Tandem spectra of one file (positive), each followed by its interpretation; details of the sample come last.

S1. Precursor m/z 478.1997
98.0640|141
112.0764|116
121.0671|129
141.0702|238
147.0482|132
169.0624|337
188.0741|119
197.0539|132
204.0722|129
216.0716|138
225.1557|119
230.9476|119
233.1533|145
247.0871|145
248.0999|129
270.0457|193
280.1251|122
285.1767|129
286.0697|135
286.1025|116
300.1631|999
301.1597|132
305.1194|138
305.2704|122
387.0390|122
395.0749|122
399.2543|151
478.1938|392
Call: Low-mass fragments fit 141.0702 C11H9+. It comes off at 311 s.

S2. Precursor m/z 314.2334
85.0284|358 [C4H5O2+]
86.0315|20
97.0664|12
135.1171|16 [C10H15+]
153.1285|17 [C10H17O+]
255.1611|87
256.1646|17
314.2336|999 [precursor]
Call: The ion is C17H32NO4+. A better scan would help confirm this. It comes off at 309 s.

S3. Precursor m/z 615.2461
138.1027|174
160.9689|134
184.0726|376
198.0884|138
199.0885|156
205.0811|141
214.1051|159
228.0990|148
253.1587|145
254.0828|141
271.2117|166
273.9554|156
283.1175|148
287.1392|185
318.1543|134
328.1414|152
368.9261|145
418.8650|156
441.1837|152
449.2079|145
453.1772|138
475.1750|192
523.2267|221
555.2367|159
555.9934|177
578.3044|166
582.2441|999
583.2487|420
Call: Low-mass fragments fit 138.1027 C7H12N3+. It comes off at 311 s.

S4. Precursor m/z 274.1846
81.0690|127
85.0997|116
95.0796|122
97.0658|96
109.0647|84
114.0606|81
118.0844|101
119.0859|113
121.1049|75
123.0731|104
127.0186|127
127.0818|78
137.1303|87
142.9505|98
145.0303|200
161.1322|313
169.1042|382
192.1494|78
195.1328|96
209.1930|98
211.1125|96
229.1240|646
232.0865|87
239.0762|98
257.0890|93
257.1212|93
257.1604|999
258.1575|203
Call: Unknown. It comes off at 317 s.

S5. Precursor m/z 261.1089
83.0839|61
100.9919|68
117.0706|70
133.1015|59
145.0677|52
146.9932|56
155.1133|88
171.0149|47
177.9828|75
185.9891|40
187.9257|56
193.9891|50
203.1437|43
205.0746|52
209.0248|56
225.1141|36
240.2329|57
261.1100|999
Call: Tentative composition C13H18NaO4+. A better scan would help confirm this. It comes off at 307 s.

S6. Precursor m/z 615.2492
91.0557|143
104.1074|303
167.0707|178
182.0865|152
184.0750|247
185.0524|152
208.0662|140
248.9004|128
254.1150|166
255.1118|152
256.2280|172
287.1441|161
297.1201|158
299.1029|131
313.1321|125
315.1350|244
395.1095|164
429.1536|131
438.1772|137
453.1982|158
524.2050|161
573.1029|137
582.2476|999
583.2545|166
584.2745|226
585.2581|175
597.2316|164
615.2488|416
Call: Low-mass fragments fit 167.0707 C9H11O3+, 104.1074 C5H14NO+. Commonly read as 104.1074 (choline), though other structures fit. It comes off at 317 s.

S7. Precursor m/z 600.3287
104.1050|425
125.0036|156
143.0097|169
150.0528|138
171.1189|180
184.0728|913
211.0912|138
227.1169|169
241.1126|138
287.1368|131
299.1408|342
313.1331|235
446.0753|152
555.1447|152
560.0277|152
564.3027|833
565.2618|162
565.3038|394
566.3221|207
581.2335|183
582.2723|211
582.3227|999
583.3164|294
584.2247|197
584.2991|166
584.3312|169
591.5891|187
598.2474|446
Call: Tentative composition C30H51NO9P+. It comes off at 320 s.

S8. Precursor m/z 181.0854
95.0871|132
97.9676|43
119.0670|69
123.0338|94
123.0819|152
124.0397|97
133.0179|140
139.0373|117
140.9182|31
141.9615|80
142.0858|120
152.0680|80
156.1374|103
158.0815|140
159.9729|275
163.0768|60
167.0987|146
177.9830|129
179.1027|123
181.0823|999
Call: Low-mass fragments fit 124.0397 C6H6NO2+. It comes off at 318 s.

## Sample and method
Sample origin: Homo sapiens
Acquired on: maXis 4G
Study design: Blood plasma from a twin cohort with healthy individuals and patients with liver cirrhosis (NAFLD), plus mouse samples from germ-free and specific-pathogen-free animals, profiled by untargeted LC-MS metabolomics. The design supports comparing cirrhosis with healthy plasma.
Preparation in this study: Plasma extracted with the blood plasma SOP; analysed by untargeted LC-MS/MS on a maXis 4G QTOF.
Clinical group: healthy
Material: blood plasma
Study: Nobel twin study blood plasma
Keywords: blood, serum, twins, NAFLD, Cirrhosis
